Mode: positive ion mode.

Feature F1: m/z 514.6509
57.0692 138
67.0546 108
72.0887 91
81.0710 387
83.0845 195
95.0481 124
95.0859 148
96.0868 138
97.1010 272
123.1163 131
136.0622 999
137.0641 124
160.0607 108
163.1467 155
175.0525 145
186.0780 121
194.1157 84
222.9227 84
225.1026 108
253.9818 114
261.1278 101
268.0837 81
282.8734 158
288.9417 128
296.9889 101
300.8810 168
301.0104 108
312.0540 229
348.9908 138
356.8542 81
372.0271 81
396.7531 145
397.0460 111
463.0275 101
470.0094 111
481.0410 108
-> Small ions: 160.0607 C6H10NO4+, 136.0622 C5H6N5+, 97.1010 C7H13+, 95.0859 C7H11+, 67.0546 C5H7+. Possible markers: 136.0622 (protonated adenine). Formula: undetermined. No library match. RT 1138 s.

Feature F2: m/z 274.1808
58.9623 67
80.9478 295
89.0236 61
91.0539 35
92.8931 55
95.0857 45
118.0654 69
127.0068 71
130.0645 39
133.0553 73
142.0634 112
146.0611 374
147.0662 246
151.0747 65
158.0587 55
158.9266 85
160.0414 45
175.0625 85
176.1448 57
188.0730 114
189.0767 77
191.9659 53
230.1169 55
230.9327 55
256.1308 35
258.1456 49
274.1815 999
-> Ion formula probably C17H24NO2+. RT 1159 s.

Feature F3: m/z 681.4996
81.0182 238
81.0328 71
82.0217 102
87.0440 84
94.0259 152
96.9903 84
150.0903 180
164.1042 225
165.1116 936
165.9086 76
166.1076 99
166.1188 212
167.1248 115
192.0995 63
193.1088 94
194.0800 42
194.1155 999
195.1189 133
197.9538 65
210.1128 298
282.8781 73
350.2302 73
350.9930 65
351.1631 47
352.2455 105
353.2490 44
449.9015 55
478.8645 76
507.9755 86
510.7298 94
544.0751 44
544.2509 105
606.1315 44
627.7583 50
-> Ion formula probably C36H70N2NaO8+. Another ion of the same compound would help confirm this. Confidence 0.58. RT 1170 s.
Peak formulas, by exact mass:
  352.2455 C18H35NNaO4+
  350.2302 C18H33NNaO4+
  210.1128 C11H16NO3+
  194.1155 C9H17NNaO2+
  194.0800 C8H13NNaO3+
  192.0995 C9H15NNaO2+
  166.1076 C6H16NO4+
  165.1116 C7H17O4+
  164.1042 C8H15NNaO+
  96.9903 C2H2NaO3+
  94.0259 C3H5NNaO+
  87.0440 C4H7O2+
  81.0328 C5H5O+
  81.0182 CH5O4+

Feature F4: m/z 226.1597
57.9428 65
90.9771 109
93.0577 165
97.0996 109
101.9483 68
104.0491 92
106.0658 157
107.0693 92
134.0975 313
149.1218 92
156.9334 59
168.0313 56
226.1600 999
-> Ion formula probably C16H20N+. Confidence 0.81. RT 1112 s.
Peak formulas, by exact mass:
  226.1600 precursor
  134.0975 C9H12N+ (loss of C7H8)
  106.0658 C7H8N+
  104.0491 C7H6N+
  93.0577 C6H7N+•

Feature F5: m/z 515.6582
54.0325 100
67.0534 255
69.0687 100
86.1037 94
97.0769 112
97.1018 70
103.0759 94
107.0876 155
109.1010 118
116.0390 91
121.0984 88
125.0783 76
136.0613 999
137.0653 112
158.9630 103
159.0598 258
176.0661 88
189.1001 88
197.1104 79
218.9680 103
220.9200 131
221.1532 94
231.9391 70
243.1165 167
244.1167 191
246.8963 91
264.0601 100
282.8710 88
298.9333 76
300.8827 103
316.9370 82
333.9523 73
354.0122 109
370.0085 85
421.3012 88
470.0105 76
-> Small ions: 109.1010 C8H13+, 103.0759 C5H11O2+, 97.1018 C7H13+. Formula: undetermined. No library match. RT 1122 s.

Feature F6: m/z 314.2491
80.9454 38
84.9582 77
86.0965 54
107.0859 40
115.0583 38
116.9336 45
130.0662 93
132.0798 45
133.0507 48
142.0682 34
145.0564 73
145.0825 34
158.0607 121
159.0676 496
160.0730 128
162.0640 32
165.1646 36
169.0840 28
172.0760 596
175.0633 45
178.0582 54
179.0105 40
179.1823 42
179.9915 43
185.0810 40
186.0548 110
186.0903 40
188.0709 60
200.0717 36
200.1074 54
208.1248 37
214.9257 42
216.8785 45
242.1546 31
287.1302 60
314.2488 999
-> Likely formula C21H31NO ([M+H]+, ion C21H32NO+). Class: Quinolines and derivatives. A better scan would help confirm this. Confidence 0.89. RT 1099 s.
Candidates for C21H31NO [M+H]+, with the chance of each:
  2-Dodecyl-1H-quinolin-4-one, CCCCCCCCCCCCc1cc(=O)c2ccccc2[nH]1, p=0.30
  CC(C)CCCCCCCCCc1cc(=O)c2ccccc2[nH]1 (in silico), p=0.04
  2-dodecan-2-yl-1H-quinolin-4-one, CCCCCCCCCCC(C)c1cc(=O)c2ccccc2[nH]1, p=0.03
  none of these, p=0.63
Peak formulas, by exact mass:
  314.2488 precursor
  242.1546 C16H20NO+ (loss of C5H12)
  200.1074 C13H14NO+
  172.0760 C11H10NO+
  165.1646 C12H21+
  159.0676 C10H9NO+•
  158.0607 C10H8NO+
  130.0662 C9H8N+
  107.0859 C8H11+
  86.0965 C5H12N+

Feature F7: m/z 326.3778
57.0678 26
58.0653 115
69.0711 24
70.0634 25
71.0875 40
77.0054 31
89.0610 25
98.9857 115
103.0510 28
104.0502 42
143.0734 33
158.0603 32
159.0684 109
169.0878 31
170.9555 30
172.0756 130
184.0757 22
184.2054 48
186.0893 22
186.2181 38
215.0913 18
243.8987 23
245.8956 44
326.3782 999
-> Ion formula probably C22H48N+. The call may need more than this one scan. RT 1153 s.

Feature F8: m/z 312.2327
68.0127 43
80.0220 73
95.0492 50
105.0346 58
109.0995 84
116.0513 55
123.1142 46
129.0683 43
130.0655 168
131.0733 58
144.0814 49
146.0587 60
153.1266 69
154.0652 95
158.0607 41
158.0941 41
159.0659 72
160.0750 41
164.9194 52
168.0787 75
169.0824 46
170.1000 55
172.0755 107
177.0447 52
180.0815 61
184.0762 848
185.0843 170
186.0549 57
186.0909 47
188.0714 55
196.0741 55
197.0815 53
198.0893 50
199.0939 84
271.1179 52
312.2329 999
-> Ranked ion formulas (unconfirmed): C21H30NO+ 0.74. Top candidate: [M+H]+ of C21H29NO. Assuming C21H30NO+: main product ions: 186.0909 C12H12NO+, 184.0762 C12H10NO+, 172.0755 C11H10NO+, 160.0750 C10H10NO+, 158.0607 C10H8NO+, 154.0652 C11H8N+, 153.1266 C10H17O+, 144.0814 C10H10N+, 130.0655 C9H8N+, 105.0346 C7H5O+, 95.0492 C6H7O+, 68.0127 C3H2NO+. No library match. RT 1148 s.

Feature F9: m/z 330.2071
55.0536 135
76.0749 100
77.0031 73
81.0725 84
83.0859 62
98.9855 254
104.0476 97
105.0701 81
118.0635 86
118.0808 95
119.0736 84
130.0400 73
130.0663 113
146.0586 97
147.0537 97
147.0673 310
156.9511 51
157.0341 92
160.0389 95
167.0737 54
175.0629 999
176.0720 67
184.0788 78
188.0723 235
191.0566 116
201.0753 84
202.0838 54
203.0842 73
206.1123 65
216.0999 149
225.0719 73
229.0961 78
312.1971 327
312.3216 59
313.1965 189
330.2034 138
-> Ion formula probably C20H28NO3+. Confidence 0.84. RT 1070 s.
Peak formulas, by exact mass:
  330.2034 precursor
  312.1971 C20H26NO2+ (loss of H2O)
  175.0629 C10H9NO2+•
  160.0389 C9H6NO2+
  147.0673 C9H9NO+•
  130.0663 C9H8N+
  105.0701 C8H9+
  83.0859 C6H11+
  76.0749 C3H10NO+
  55.0536 C4H7+

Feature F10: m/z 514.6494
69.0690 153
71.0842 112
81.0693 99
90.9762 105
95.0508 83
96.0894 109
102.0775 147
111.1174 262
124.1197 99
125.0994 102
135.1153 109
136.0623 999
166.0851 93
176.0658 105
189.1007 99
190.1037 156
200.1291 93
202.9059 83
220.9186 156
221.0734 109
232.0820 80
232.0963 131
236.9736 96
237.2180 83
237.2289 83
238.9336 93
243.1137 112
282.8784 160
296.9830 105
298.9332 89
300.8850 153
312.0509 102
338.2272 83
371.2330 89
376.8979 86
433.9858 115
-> Small ions: 136.0623 C5H6N5+, 111.1174 C8H15+. Possible markers: 136.0623 (protonated adenine). Formula: undetermined. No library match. RT 1095 s.

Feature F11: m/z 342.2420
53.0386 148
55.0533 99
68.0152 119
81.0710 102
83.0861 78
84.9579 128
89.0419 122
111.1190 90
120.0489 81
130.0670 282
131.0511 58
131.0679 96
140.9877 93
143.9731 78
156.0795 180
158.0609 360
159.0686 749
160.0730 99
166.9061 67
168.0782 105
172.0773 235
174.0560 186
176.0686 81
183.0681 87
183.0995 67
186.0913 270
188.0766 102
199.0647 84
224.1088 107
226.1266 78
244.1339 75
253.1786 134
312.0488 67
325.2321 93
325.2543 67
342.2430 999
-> Small ions: 83.0861 C6H11+, 53.0386 C4H5+. Formula: undetermined. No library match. RT 1115 s.

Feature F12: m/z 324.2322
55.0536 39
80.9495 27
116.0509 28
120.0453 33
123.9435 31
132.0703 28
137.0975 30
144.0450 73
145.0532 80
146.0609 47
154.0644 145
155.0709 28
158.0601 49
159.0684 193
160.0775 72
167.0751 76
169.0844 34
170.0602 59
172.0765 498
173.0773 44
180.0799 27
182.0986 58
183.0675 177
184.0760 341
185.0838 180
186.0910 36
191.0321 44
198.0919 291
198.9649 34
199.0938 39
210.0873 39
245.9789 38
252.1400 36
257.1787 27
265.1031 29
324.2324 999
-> Ranked ion formulas (unconfirmed): C22H30NO+ 0.88. Top candidate: [M+H]+ of C22H29NO. Assuming C22H30NO+: assigned ions: 198.0919 C13H12NO+, 186.0910 C12H12NO+, 184.0760 C12H10NO+, 172.0765 C11H10NO+, 170.0602 C11H8NO+, 158.0601 C10H8NO+, 154.0644 C11H8N+, 146.0609 C9H8NO+, 144.0450 C9H6NO+, 120.0453 C7H6NO+, 55.0536 C4H7+. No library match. RT 1080 s.

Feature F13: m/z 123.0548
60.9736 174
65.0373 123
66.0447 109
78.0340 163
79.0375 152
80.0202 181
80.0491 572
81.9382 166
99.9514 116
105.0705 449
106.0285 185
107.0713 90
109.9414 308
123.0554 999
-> Ion formula probably C6H7N2O+. The call may need more than this one scan. RT 1107 s.

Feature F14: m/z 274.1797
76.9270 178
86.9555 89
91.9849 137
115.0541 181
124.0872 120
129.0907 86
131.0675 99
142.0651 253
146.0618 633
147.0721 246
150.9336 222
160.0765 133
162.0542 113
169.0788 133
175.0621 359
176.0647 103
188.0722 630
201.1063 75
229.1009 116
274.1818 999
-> Likely formula C17H23NO2 ([M+H]+, ion C17H24NO2+). RT 1093 s.

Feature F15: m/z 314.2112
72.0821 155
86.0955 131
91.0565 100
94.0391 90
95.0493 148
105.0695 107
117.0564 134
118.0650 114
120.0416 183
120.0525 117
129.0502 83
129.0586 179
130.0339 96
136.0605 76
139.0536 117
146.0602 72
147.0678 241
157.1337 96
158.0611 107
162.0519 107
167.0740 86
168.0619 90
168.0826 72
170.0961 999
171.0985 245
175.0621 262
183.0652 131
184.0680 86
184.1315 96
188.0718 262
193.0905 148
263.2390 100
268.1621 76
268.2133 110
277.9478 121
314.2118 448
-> Ion formula probably C20H28NO2+. Confidence 0.81. RT 1070 s.
Peak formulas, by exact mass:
  314.2118 precursor
  188.0718 C11H10NO2+
  175.0621 C10H9NO2+•
  170.0961 C12H12N+
  158.0611 C10H8NO+
  147.0678 C9H9NO+•
  146.0602 C9H8NO+
  139.0536 C11H7+
  118.0650 C8H8N+
  105.0695 C8H9+
  95.0493 C6H7O+

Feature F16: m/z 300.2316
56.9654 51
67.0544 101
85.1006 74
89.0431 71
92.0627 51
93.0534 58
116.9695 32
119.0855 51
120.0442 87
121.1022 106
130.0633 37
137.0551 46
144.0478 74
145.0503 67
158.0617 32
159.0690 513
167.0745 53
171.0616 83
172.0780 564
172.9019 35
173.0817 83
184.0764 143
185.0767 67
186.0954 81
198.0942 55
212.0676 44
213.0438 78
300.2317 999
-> Small ions: 119.0855 C9H11+, 67.0544 C5H7+. Formula: undetermined. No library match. RT 1097 s.

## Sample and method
Species: Pseudomonas aeruginosa
Acquired on: timsTOF Pro
Study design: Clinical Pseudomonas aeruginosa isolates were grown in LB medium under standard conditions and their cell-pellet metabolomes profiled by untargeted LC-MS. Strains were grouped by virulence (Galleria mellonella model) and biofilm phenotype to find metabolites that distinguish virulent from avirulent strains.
Sample: time: grown to OD600 about 2; method: reversed-phase C18 LC-MS, ESI positive, timsTOF Pro; material: bacterial cell pellet; medium: LB medium; strain: isolate MHH17704; extract: methanol
Title: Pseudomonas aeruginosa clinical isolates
Tags: Pseudomonas aeruginosa
Repository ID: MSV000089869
